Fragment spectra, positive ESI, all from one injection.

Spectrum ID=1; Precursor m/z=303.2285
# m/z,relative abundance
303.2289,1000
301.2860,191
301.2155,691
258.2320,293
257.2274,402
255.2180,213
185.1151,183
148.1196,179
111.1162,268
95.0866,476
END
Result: Fragments: 257.2274 C19H29+, 95.0866 C7H11+. Best ion formula, uncertain: C20H31O2+. tR 5.6 min.

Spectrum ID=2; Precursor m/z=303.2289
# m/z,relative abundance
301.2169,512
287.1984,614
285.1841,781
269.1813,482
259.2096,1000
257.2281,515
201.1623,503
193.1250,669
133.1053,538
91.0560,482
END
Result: Ion formula C20H31O2+; adduct and structure open. This scan alone may not settle the call. tR 5.7 min.

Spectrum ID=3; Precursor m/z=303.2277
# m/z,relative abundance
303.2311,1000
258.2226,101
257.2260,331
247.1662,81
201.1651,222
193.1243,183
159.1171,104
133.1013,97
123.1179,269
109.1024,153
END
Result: Precursor loses C4H8 to 247.1662. Fragments: 257.2260 C19H29+, 123.1179 C9H15+. Best ion formula, uncertain: C20H31O2+. Estimated probability 0.80. tR 5.7 min.

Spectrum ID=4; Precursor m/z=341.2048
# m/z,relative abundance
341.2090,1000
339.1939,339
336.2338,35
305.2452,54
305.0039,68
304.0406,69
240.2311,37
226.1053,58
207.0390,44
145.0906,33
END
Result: Ion formula C20H30NaO3+; adduct and structure open. Another ion of the same compound would help confirm this. tR 5.8 min.

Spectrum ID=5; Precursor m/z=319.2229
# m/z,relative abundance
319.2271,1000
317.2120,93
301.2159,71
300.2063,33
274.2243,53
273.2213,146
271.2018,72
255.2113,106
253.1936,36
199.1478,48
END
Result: Likely formula C20H30O3 ([M+H]+, ion C20H31O3+). This scan alone may not settle the call. Estimated probability 0.78. tR 5.8 min.
Structure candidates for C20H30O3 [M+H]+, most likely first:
Steviol, C=C1CC23CCC4C(C)(C(=O)O)CCCC4(C)C2CCC1(O)C3 (0.36)
Isosteviol, CC12CCC3C(CCC4C(C)(C(=O)O)CCCC34C)(CC1=O)C2 (0.19)
7alpha-Hydroxykaur-16-en-19-oic acid, C=C1CC23CC1CCC2C1(C)CCCC(C)(C(=O)O)C1CC3O (0.05)
something else (0.40)

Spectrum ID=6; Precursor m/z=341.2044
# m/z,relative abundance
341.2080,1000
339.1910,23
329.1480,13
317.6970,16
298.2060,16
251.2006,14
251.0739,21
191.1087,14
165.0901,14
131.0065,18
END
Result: Best ion formula, uncertain: C20H30NaO3+. This scan alone may not settle the call. tR 5.8 min.

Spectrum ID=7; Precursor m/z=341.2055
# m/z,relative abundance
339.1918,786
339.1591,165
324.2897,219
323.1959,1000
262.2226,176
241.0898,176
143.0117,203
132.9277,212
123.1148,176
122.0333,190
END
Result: Precursor loses H2O to 323.1959. Ion formula C20H30NaO3+; adduct and structure open. Another ion of the same compound would help confirm this. tR 5.9 min.

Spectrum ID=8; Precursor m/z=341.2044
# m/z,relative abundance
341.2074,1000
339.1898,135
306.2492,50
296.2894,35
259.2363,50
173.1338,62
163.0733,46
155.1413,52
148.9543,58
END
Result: Ion formula C20H30NaO3+; adduct and structure open. Another ion of the same compound would help confirm this. tR 6.0 min.

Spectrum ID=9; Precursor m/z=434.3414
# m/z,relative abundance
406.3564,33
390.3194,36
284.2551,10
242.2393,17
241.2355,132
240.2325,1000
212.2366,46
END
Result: Assigned ions: 240.2325 C15H30NO+, 212.2366 C14H30N+. Likely formula C23H47NO6 ([M+H]+, ion C23H48NO6+). Estimated probability 0.84. tR 6.0 min.
Structure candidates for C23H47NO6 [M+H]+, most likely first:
CCCCCCCCCCCCN(C=O)CCOCCOCCOCCOCCO (in silico) (0.23)
something else (0.77)

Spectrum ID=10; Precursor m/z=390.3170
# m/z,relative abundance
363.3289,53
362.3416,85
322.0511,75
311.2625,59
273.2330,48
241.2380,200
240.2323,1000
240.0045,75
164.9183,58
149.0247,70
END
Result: Best ion formula, uncertain: C21H44NO5+. This scan alone may not settle the call. Estimated probability 0.72. tR 6.1 min.
Structure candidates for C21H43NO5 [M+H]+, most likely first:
CCCCCCCCCCCCN(C=O)CCOCCOCCOCCO (in silico) (0.14)
something else (0.86)

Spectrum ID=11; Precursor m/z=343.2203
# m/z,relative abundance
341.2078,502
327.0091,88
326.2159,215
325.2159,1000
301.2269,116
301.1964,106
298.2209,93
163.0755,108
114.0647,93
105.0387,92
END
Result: Best ion formula, uncertain: C20H32NaO3+. This scan alone may not settle the call. Estimated probability 0.73. tR 6.1 min.

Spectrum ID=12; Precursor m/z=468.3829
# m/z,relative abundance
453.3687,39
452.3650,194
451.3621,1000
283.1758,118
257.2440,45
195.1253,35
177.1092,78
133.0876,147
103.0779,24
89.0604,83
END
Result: Assigned ions: 451.3621 C24H51O7+, 283.1758 C12H27O7+. Tentatively Hexaethylene glycol monododecyl ether, CCCCCCCCCCCCOCCOCCOCCOCCOCCOCCO or a related isomer (C24H50O7, [M+NH4]+). Class: Organooxygen compounds. Estimated probability 0.68. tR 6.7 min.
Structure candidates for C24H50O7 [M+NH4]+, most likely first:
Hexaethylene glycol monododecyl ether, CCCCCCCCCCCCOCCOCCOCCOCCOCCOCCO (0.68)
something else (0.32)

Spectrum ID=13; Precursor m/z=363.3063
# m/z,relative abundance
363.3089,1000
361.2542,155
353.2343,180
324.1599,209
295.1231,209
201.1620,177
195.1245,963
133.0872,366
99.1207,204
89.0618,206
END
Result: Ion formula C20H43O5+; adduct and structure open. This scan alone may not settle the call. tR 6.7 min.

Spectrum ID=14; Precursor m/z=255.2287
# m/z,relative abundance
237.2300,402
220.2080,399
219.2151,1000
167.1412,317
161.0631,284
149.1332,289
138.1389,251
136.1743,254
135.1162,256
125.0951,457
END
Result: Ion formula C16H31O2+; adduct and structure open. This scan alone may not settle the call. Much of the strong signal is not assigned to this ion. tR 7.2 min.

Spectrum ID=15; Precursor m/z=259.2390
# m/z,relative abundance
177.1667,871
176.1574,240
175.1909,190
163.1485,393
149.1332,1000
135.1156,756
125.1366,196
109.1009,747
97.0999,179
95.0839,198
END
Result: Ion formula C19H31+; adduct and structure open. This scan alone may not settle the call. Estimated probability 0.96. tR 7.3 min.
Structure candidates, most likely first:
5alpha-Androstan-3beta-ol, CC12CCCC1C1CCC3CC(O)CCC3(C)C1CC2 as [M+H-H2O]+ (0.08)
CCCC=CC=C(C)C=CC1=C(C)CCCC1(C)C as [M+H]+ (0.05)
something else (0.87)

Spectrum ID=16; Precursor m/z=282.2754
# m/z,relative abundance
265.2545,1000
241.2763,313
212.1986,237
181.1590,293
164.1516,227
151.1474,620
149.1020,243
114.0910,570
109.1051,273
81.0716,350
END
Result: A weak lead: FA 18:1 amide, C18H35NO, [M+H]+. This scan alone may not settle the call. Estimated probability 0.53. tR 7.3 min.

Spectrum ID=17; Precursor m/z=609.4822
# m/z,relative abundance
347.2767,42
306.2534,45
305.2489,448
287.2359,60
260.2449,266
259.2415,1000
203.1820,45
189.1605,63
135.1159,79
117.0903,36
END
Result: Ion formula C40H65O4+; adduct and structure open. This scan alone may not settle the call. Estimated probability 0.93. tR 7.3 min.
Structure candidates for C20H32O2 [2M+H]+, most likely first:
8(14)-Abietenic acid, CC(C)C1C=C2CCC3C(C)(C(=O)O)CCCC3(C)C2CC1 (0.28)
Dihydroisopimaric acid, CCC1(C)CCC2C(=CCC3C(C)(C(=O)O)CCCC23C)C1 (0.09)
CC(C)C1CCC2(C)C(CCC3C4(C)CCCC32OC4=O)C1 (0.06)
something else (0.57)

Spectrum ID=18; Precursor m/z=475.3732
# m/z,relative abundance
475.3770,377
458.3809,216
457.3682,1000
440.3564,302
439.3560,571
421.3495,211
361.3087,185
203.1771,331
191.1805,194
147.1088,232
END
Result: Ion formula C30H51O4+; adduct and structure open. This scan alone may not settle the call. Estimated probability 0.90. tR 7.4 min.

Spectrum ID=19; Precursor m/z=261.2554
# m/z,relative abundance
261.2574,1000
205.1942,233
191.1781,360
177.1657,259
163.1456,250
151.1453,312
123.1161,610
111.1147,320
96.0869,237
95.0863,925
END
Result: Precursor loses C4H8 to 205.1942. Ion formula C19H33+; adduct and structure open. This scan alone may not settle the call. Estimated probability 0.96. tR 7.5 min.

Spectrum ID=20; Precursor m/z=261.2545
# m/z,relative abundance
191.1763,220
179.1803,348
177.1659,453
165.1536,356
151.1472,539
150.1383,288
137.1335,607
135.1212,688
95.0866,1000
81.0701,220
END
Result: Not annotated. tR 7.6 min.

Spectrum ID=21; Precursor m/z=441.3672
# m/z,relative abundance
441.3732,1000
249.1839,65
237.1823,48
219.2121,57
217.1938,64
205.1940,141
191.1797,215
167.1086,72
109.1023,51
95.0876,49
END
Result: Best ion formula, uncertain: C30H49O2+. This scan alone may not settle the call. Estimated probability 0.74. tR 7.6 min.

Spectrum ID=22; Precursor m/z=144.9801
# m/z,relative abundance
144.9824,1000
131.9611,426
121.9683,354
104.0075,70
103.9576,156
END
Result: Likely inorganic or metal-containing ion. Estimated probability 0.80. tR 7.9 min.

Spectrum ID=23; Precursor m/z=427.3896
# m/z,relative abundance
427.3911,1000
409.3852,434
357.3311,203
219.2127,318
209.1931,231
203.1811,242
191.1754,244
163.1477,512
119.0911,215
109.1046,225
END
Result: Ion formula C30H51O+; adduct and structure open. This scan alone may not settle the call. tR 7.9 min.

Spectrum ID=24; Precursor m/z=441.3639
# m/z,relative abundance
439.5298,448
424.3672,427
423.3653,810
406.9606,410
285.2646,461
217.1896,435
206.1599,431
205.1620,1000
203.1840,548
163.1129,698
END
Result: Not annotated. tR 8.0 min.

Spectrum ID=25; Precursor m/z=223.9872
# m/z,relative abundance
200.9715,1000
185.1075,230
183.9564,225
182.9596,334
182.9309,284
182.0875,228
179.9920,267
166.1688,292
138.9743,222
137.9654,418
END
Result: Likely inorganic or metal-containing ion. This scan alone may not settle the call. Estimated probability 0.70. tR 8.1 min.

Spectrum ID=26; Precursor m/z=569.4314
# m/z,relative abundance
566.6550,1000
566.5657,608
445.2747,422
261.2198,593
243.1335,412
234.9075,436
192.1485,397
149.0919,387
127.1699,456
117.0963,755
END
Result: Unknown. tR 8.2 min.

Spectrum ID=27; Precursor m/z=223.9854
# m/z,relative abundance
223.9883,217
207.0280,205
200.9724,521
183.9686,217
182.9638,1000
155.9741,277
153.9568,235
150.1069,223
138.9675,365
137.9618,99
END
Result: Likely inorganic or metal-containing ion. This scan alone may not settle the call. Estimated probability 0.71. tR 8.3 min.

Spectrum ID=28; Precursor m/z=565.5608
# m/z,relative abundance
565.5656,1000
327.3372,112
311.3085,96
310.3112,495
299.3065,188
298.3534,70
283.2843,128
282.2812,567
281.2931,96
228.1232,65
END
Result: Tentatively N-[2-(hexadecanoylamino)ethyl]octadecanamide, CCCCCCCCCCCCCCCCCC(=O)NCCNC(=O)CCCCCCCCCCCCCCC or a related isomer (C36H72N2O2, [M+H]+). This scan alone may not settle the call. Estimated probability 0.66. tR 8.5 min.
Structure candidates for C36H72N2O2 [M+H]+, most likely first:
N-[2-(hexadecanoylamino)ethyl]octadecanamide, CCCCCCCCCCCCCCCCCC(=O)NCCNC(=O)CCCCCCCCCCCCCCC (0.66)
something else (0.34)

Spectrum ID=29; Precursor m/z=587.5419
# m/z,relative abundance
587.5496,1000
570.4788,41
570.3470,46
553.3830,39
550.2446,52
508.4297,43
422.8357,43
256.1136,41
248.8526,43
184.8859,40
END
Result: Best ion formula, uncertain: C36H72N2NaO2+. Another ion of the same compound would help confirm this. tR 8.5 min.

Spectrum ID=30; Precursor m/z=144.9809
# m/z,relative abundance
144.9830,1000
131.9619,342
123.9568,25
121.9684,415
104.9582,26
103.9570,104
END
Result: Likely inorganic or metal-containing ion. Estimated probability 0.80. tR 8.6 min.

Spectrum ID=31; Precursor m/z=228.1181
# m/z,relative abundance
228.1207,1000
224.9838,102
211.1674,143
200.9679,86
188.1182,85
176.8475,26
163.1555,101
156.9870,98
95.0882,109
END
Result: Ion formula C9H19NNaO4+; adduct and structure open. Another ion of the same compound would help confirm this. tR 8.6 min.

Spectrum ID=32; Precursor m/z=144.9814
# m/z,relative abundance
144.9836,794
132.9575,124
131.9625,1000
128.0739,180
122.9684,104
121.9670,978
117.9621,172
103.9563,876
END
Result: Likely inorganic or metal-containing ion. Estimated probability 0.80. tR 8.6 min.

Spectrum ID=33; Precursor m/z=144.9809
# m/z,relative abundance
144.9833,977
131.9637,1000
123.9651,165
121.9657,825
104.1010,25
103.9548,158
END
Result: Likely inorganic or metal-containing ion. Estimated probability 0.80. tR 8.6 min.

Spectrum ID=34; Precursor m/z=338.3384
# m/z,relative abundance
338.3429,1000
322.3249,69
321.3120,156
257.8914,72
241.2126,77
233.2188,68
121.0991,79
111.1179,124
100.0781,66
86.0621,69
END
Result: Precursor loses NH3 to 321.3120. Best ion formula, uncertain: C22H44NO+. This scan alone may not settle the call. tR 9.0 min.

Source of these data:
Species: Homo sapiens
MS platform: maXis
Preparation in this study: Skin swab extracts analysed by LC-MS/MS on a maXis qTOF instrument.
Sample metadata: material: skin swab extract
Project: skin swabs
Accession: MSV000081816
